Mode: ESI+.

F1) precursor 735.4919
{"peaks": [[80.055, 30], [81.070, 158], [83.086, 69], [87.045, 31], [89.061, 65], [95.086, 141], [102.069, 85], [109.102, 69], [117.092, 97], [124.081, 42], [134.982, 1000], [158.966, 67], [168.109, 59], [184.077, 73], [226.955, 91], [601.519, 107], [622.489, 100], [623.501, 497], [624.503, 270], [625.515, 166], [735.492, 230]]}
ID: Low-mass fragments fit 109.102 C8H13+, 95.086 C7H11+, 89.061 C4H9O2+, 83.086 C6H11+, 81.070 C6H9+. RT 417 s.

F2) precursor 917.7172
{"peaks": [[79.055, 34, "C6H7+"], [81.070, 148, "C6H9+"], [83.086, 37, "C6H11+"], [91.055, 24, "C7H7+"], [93.071, 88, "C7H9+"], [95.050, 20, "C6H7O+"], [95.086, 138, "C7H11+"], [97.102, 18, "C7H13+"], [107.087, 33], [109.102, 91, "C8H13+"], [119.086, 24, "C9H11+"], [121.102, 30, "C9H13+"], [123.118, 41], [135.118, 29, "C10H15+"], [146.984, 23], [158.966, 20], [317.208, 192, "C18H30NaO3+"], [318.216, 23], [319.224, 200, "C18H32NaO3+"], [382.889, 21], [449.240, 19], [546.727, 18], [635.476, 84], [637.480, 250], [638.498, 96], [639.509, 32, "C43H68NaO2+"], [744.528, 20], [917.720, 1000, "precursor"]]}
ID: Best ion formula, uncertain: C57H98NaO7+. RT 415 s.

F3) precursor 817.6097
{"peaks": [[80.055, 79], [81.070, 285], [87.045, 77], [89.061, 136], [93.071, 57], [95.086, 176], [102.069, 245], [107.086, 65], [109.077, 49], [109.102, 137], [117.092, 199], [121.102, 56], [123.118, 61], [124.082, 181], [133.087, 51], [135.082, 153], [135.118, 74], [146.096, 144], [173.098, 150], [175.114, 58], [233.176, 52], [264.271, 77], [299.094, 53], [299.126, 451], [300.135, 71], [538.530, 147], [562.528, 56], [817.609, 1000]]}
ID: Low-mass fragments fit 135.118 C10H15+, 133.087 C6H13O3+, 109.102 C8H13+, 109.077 C6H9N2+, 107.086 C8H11+, 95.086 C7H11+, 93.071 C7H9+, 89.061 C4H9O2+, 87.045 C4H7O2+, 81.070 C6H9+. RT 418 s.

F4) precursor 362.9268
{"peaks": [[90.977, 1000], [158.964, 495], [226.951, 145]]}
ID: Reads as salt cluster ion (C5H5O10Na6+). Estimated probability 0.94. RT 418 s.

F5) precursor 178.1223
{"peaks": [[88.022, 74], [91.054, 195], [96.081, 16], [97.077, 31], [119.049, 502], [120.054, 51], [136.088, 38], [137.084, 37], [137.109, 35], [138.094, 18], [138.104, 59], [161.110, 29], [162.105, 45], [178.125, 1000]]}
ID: Losses from the precursor: C3H9N to 119.049. Candidate ion formulas, none certain: C11H16NO+, score 0.65. If right, neutral C11H15NO, [M+H]+. Assuming C11H16NO+: fragment formulas: 119.049 C8H7O+, 91.054 C7H7+. RT 420 s.

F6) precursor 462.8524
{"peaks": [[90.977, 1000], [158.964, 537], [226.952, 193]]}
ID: Reads as salt cluster ion (C4H8O10Cl2Na6K+). Estimated probability 0.87. RT 419 s.

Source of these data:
Sample origin: Zea mays with Bacillus subtilis
Instrument: Q-Exactive
Preparation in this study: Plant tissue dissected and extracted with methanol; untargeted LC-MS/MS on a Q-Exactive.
Extract: methanol
Material: corn plant tissue
Treatment: Bacillus subtilis inoculation
Title: Corn-Bacillus Interaction V
MassIVE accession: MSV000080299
